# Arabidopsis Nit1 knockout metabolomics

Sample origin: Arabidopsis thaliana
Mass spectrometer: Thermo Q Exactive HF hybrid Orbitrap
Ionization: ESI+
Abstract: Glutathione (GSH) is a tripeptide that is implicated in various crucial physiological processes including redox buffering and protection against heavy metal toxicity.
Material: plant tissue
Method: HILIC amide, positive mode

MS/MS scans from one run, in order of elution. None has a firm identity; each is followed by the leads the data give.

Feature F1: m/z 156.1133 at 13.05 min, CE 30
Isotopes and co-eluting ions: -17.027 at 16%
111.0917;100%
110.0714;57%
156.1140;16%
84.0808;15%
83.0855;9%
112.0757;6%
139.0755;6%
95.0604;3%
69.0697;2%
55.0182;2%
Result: C7H14N3O+; most likely C7H13N3O as [M+H]+. No structure assigned. Likely class: Carboxylic acids and derivatives.
Peak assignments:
  83.0855: C6H11+ (CH3N3O lost)
  84.0808: C5H10N+ (C2H4N2O lost)
  110.0714: C5H8N3+ (C2H6O lost)
  111.0917: C6H11N2+ (CH3NO lost)
  156.1140: C7H14N3O+ (precursor)

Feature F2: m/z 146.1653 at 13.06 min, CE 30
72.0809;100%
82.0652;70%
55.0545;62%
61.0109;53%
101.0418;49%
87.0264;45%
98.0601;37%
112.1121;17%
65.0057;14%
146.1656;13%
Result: [M+H]+ of C7H19N3; best candidate, uncertain: spermidine, NCCCCNCCCN. Much of the strong signal is not assigned to this ion. The spectrum may be mixed.

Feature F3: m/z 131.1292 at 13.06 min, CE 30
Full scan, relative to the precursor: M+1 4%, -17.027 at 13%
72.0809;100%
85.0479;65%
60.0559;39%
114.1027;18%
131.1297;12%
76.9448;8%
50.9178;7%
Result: [M+H]+ of C5H14N4; best candidate, uncertain: Agmatine, N=C(N)NCCCCN. Likely class: Organonitrogen compounds.
Structure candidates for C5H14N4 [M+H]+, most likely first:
  Agmatine, N=C(N)NCCCCN: 69%
  something else: 31%
Peak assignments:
  72.0809: C4H10N+ (CH5N3 lost)
  114.1027: C5H12N3+ (NH3 lost)
  131.1297: C5H15N4+ (precursor)

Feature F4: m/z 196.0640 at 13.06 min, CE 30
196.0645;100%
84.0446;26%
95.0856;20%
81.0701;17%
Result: Likely MES, O=S(=O)(O)CCN1CCOCC1 (C6H13NO4S, [M+H]+). This scan alone may not settle the call. The spectrum may be mixed.
Structure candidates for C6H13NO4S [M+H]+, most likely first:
  MES, O=S(=O)(O)CCN1CCOCC1: 88%
  something else: 12%
Peak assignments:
  81.0701: C6H9+
  84.0446: C4H6NO+
  196.0645: C6H14NO4S+ (precursor)

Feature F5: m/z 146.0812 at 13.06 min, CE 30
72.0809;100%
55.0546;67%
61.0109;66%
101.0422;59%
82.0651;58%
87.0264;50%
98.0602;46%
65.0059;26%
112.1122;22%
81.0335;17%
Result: C6H12NO3+; most likely C6H11NO3 as [M+H]+. No structure assigned. Likely class: Carboxylic acids and derivatives. The spectrum may be mixed.
Structure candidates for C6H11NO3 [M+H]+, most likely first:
  2-formamido-3-methylbutanoic acid, CC(C)C(NC=O)C(=O)O: 7%
  3-amino-4-methyl-2-oxopentanoic acid, CC(C)C(N)C(=O)C(=O)O: 5%
  N-Isobutyrylglycine, CC(C)C(=O)NCC(=O)O: 4%
  something else: 84%
Peak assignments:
  55.0546: C4H7+ (C2H5NO3 lost)
  72.0809: C4H10N+ (C2H2O3 lost)
  81.0335: C5H5O+ (CH7NO2 lost)
  82.0651: C5H8N+ (CH2O2 + H2O lost)
  98.0602: C5H8NO+ (CH4O2 lost)

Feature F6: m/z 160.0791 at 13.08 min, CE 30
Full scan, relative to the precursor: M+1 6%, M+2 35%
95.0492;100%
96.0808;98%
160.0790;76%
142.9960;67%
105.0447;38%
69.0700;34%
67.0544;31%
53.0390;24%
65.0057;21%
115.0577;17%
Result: [M+H]+ of C7H13NOS; best candidate, uncertain: 6-methylsulfinylhexanenitrile, C[S+]([O-])CCCCCC#N.
Structure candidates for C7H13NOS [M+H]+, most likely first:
  6-methylsulfinylhexanenitrile, C[S+]([O-])CCCCCC#N: 52%
  6-(methylthio)hexanenitrile oxide, CSCCCCCC#[N+][O-]: 7%
  something else: 41%
Peak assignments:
  53.0390: C4H5+
  65.0057: CH5OS+ (C6H9N lost)
  67.0544: C5H7+ (C2H7NOS lost)
  69.0700: C5H9+ (C2H5NOS lost)
  95.0492: C6H7O+ (CH7NS lost)
  96.0808: C6H10N+ (CH4OS lost)
  115.0577: C6H11S+ (CH3NO lost)
  160.0790: C7H14NOS+ (precursor)

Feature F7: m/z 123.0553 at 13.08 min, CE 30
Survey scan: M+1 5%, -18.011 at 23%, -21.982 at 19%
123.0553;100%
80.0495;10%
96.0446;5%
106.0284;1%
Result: Likely Nicotinamide, NC(=O)c1cccnc1 (C6H6N2O, [M+H]+). Likely class: Pyridines and derivatives.
Structure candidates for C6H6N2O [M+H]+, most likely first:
  Nicotinamide, NC(=O)c1cccnc1: 75%
  something else: 25%
Peak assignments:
  80.0495: C5H6N+ (HNCO lost)
  96.0446: C5H6NO+ (HCN lost)
  106.0284: C6H4NO+ (NH3 lost)
  123.0553: C6H7N2O+ (precursor)

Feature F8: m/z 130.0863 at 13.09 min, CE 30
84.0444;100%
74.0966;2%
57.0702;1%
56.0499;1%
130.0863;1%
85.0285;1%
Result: [M+H]+ of C6H11NO2; best candidate, uncertain: Pipecolic acid, O=C(O)C1CCCCN1. Likely class: Carboxylic acids and derivatives. The spectrum may be mixed.
Structure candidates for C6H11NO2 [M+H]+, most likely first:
  Pipecolic acid, O=C(O)C1CCCCN1: 64%
  something else: 36%
Peak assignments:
  84.0444: C4H6NO+ (C2H6O lost)
  130.0863: C6H12NO2+ (precursor)

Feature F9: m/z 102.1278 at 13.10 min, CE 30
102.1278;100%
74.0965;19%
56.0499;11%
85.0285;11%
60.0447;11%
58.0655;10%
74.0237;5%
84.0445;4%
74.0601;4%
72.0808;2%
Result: [M+H]+ of C6H15N; best candidate, uncertain: Triethylamine, CCN(CC)CC. The spectrum may be mixed.

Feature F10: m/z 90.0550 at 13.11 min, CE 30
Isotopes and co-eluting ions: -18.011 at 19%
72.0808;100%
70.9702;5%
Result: Composition C3H8NO2+; not identified further. This scan alone may not settle the call. Much of the strong signal is not assigned to this ion.

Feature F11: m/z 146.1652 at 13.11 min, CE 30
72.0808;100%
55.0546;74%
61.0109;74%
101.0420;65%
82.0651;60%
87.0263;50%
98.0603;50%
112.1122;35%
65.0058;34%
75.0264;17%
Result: [M+H]+ of C7H19N3; best candidate, uncertain: spermidine, NCCCCNCCCN. Much of the strong signal is not assigned to this ion. The spectrum may be mixed.

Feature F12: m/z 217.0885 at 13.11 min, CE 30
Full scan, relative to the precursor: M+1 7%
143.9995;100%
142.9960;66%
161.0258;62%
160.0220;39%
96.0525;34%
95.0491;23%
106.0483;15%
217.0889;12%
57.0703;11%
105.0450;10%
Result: Reads as magnesium adduct ion (MgC4H16N3O4Na+).

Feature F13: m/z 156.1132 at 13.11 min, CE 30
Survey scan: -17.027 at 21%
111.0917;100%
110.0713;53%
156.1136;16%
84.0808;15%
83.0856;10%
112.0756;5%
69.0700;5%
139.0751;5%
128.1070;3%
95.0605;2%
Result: C7H14N3O+; most likely C7H13N3O as [M+H]+. No structure assigned.
Peak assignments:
  69.0700: C5H9+ (C2H5N3O lost)
  83.0856: C6H11+ (CH3N3O lost)
  84.0808: C5H10N+ (C2H4N2O lost)
  110.0713: C5H8N3+ (C2H6O lost)
  111.0917: C6H11N2+ (CH3NO lost)
  156.1136: C7H14N3O+ (precursor)

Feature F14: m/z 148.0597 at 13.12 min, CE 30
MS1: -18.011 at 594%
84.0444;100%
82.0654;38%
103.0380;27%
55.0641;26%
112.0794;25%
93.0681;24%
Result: Losses from the precursor: CH3NO to 103.0380, CH2O2 + H2O to 84.0444. Small ions: 84.0444 C4H6NO+, 82.0654 C5H8N+. Commonly read as 84.0444 (glutamate or glutamine fragment), though other structures fit.

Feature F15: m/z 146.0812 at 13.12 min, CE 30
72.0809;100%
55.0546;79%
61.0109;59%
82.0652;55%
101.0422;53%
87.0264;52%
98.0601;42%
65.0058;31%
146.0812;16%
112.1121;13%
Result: [M+H]+ of C6H11NO3; a weak lead is N-Isobutyrylglycine, CC(C)C(=O)NCC(=O)O or something close to it. The spectrum may be mixed.
Structure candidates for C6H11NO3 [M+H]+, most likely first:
  N-Isobutyrylglycine, CC(C)C(=O)NCC(=O)O: 26%
  O=C(O)C1CCC(O)CN1: 4%
  something else: 70%
Peak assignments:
  55.0546: C4H7+ (C2H5NO3 lost)
  72.0809: C4H10N+ (C2H2O3 lost)
  82.0652: C5H8N+ (CH2O2 + H2O lost)
  98.0601: C5H8NO+ (CH4O2 lost)
  146.0812: C6H12NO3+ (precursor)

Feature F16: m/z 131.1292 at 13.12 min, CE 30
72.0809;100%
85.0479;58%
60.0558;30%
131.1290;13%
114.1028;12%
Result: [M+H]+ of C5H14N4; best candidate, uncertain: Agmatine, N=C(N)NCCCCN. Likely class: Organonitrogen compounds.
Structure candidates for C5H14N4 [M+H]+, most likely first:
  Agmatine, N=C(N)NCCCCN: 69%
  something else: 31%
Peak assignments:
  72.0809: C4H10N+ (CH5N3 lost)
  114.1028: C5H12N3+ (NH3 lost)
  131.1290: C5H15N4+ (precursor)

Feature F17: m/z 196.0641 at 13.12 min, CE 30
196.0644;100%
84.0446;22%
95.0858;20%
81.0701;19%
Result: Likely MES, O=S(=O)(O)CCN1CCOCC1 (C6H13NO4S, [M+H]+). This scan alone may not settle the call. The spectrum may be mixed.
Structure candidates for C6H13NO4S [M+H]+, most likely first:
  MES, O=S(=O)(O)CCN1CCOCC1: 88%
  something else: 12%
Peak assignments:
  81.0701: C6H9+
  84.0446: C4H6NO+
  196.0644: C6H14NO4S+ (precursor)

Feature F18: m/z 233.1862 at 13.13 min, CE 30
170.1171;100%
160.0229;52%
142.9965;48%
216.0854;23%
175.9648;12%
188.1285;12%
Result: Ion formula probably C11H25N2O3+. Much of the strong signal is not assigned to this ion. The spectrum may be mixed.

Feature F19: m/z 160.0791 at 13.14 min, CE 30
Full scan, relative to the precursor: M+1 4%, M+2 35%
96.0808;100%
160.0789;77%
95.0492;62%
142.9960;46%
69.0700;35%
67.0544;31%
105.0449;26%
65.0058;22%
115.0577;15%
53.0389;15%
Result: [M+H]+ of C7H13NOS; best candidate, uncertain: 6-methylsulfinylhexanenitrile, C[S+]([O-])CCCCCC#N.
Structure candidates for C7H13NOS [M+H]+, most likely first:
  6-methylsulfinylhexanenitrile, C[S+]([O-])CCCCCC#N: 52%
  6-(methylthio)hexanenitrile oxide, CSCCCCCC#[N+][O-]: 7%
  something else: 41%
Peak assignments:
  53.0389: C4H5+
  65.0058: CH5OS+ (C6H9N lost)
  67.0544: C5H7+ (C2H7NOS lost)
  69.0700: C5H9+ (C2H5NOS lost)
  95.0492: C6H7O+ (CH7NS lost)
  96.0808: C6H10N+ (CH4OS lost)
  115.0577: C6H11S+ (CH3NO lost)
  160.0789: C7H14NOS+ (precursor)

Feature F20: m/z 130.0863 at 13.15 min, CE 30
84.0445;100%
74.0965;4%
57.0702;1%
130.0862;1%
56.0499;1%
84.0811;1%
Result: [M+H]+ of C6H11NO2; best candidate, uncertain: Pipecolic acid, O=C(O)C1CCCCN1. Likely class: Carboxylic acids and derivatives. The spectrum may be mixed.
Structure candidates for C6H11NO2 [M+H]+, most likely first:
  Pipecolic acid, O=C(O)C1CCCCN1: 65%
  something else: 35%
Peak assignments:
  84.0445: C4H6NO+ (C2H6O lost)
  130.0862: C6H12NO2+ (precursor)

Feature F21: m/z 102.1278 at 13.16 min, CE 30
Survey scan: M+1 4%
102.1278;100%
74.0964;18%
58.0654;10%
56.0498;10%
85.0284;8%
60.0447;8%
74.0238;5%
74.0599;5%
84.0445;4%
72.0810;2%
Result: [M+H]+ of C6H15N; best candidate, uncertain: Triethylamine, CCN(CC)CC.

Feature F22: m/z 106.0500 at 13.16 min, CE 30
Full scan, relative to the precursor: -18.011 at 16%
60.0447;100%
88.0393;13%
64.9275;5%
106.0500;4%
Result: [M+H]+ of C3H7NO3; best candidate, uncertain: SERINE, NC(CO)C(=O)O. Likely class: Carboxylic acids and derivatives.
Structure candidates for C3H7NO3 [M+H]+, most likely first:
  SERINE, NC(CO)C(=O)O: 62%
  something else: 38%
Peak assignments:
  60.0447: C2H6NO+ (CH2O2 lost)
  88.0393: C3H6NO2+ (H2O lost)
  106.0500: C3H8NO3+ (precursor)

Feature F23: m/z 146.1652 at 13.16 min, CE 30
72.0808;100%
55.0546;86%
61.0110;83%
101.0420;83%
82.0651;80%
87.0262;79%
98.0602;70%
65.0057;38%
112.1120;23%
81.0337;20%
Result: [M+H]+ of C7H19N3; best candidate, uncertain: spermidine, NCCCCNCCCN. Much of the strong signal is not assigned to this ion. The spectrum may be mixed.

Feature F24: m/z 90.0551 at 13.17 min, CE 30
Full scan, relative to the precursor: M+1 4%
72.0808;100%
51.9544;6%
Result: Composition C3H8NO2+; not identified further. This scan alone may not settle the call. Much of the strong signal is not assigned to this ion.

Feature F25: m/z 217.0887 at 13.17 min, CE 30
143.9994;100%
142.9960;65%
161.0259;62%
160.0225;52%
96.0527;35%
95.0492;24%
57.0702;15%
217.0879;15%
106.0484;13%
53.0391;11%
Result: Reads as magnesium adduct ion (MgC4H16N3O4Na+).

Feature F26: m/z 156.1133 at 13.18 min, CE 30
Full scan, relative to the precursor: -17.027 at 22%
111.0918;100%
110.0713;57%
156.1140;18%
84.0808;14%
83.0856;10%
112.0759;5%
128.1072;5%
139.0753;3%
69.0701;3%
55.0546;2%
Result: C7H14N3O+; most likely C7H13N3O as [M+H]+. No structure assigned. Likely class: Carboxylic acids and derivatives.
Peak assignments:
  83.0856: C6H11+ (CH3N3O lost)
  84.0808: C5H10N+ (C2H4N2O lost)
  110.0713: C5H8N3+ (C2H6O lost)
  111.0918: C6H11N2+ (CH3NO lost)
  156.1140: C7H14N3O+ (precursor)

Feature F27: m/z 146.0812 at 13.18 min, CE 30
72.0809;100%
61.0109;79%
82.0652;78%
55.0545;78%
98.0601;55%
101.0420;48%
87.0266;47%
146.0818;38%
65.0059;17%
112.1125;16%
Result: [M+H]+ of C6H11NO3; a weak lead is N-Isobutyrylglycine, CC(C)C(=O)NCC(=O)O or something close to it. The spectrum may be mixed.
Structure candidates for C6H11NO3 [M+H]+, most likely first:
  N-Isobutyrylglycine, CC(C)C(=O)NCC(=O)O: 26%
  O=C(O)C1CCC(O)CN1: 4%
  something else: 70%
Peak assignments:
  55.0545: C4H7+ (C2H5NO3 lost)
  72.0809: C4H10N+ (C2H2O3 lost)
  82.0652: C5H8N+ (CH2O2 + H2O lost)
  98.0601: C5H8NO+ (CH4O2 lost)
  146.0818: C6H12NO3+ (precursor)

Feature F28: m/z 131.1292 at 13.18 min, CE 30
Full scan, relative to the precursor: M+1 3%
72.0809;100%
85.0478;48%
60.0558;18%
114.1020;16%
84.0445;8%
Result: [M+H]+ of C5H14N4; best candidate, uncertain: Agmatine, N=C(N)NCCCCN. Likely class: Organonitrogen compounds.
Structure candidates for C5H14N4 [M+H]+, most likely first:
  Agmatine, N=C(N)NCCCCN: 69%
  something else: 31%
Peak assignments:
  72.0809: C4H10N+ (CH5N3 lost)
  114.1020: C5H12N3+ (NH3 lost)

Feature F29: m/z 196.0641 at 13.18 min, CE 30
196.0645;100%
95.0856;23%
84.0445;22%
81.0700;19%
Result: Ion formula probably C6H14NO4S+. This scan alone may not settle the call. The spectrum may be mixed.
Peak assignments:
  81.0700: C6H9+
  84.0445: C4H6NO+
  196.0645: C6H14NO4S+ (precursor)

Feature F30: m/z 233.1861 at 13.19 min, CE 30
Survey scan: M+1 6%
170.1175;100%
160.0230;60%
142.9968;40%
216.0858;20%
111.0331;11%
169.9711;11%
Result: Ion formula probably C11H25N2O3+. Much of the strong signal is not assigned to this ion.

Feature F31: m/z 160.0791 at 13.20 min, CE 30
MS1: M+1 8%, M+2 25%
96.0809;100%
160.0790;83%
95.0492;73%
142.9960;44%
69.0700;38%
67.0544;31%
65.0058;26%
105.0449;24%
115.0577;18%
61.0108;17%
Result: [M+H]+ of C7H13NOS; best candidate, uncertain: 6-methylsulfinylhexanenitrile, C[S+]([O-])CCCCCC#N.
Structure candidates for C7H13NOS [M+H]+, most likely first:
  6-methylsulfinylhexanenitrile, C[S+]([O-])CCCCCC#N: 52%
  6-(methylthio)hexanenitrile oxide, CSCCCCCC#[N+][O-]: 7%
  something else: 41%
Peak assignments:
  61.0108: C2H5S+ (C5H9NO lost)
  65.0058: CH5OS+ (C6H9N lost)
  67.0544: C5H7+ (C2H7NOS lost)
  69.0700: C5H9+ (C2H5NOS lost)
  95.0492: C6H7O+ (CH7NS lost)
  96.0809: C6H10N+ (CH4OS lost)
  115.0577: C6H11S+ (CH3NO lost)
  160.0790: C7H14NOS+ (precursor)

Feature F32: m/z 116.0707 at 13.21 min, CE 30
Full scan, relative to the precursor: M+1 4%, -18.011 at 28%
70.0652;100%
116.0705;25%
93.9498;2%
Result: C5H10NO2+; most likely C5H9NO2 as [M+H]+. No structure assigned. This scan alone may not settle the call.
Structure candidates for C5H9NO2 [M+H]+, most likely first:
  Proline, O=C(O)C1CCCN1: 32%
  something else: 68%
Peak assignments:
  70.0652: C4H8N+ (CH2O2 lost)
  116.0705: C5H10NO2+ (precursor)

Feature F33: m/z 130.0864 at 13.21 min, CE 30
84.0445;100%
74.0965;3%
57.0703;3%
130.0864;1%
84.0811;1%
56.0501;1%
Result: [M+H]+ of C6H11NO2; best candidate, uncertain: Pipecolic acid, O=C(O)C1CCCCN1. The spectrum may be mixed.
Structure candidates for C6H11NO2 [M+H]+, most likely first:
  Pipecolic acid, O=C(O)C1CCCCN1: 65%
  something else: 35%
Peak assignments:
  84.0445: C4H6NO+ (C2H6O lost)
  130.0864: C6H12NO2+ (precursor)

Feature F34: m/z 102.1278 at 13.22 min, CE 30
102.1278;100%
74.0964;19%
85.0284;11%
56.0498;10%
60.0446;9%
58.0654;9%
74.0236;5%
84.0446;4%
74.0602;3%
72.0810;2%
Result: [M+H]+ of C6H15N; best candidate, uncertain: Triethylamine, CCN(CC)CC. The spectrum may be mixed.
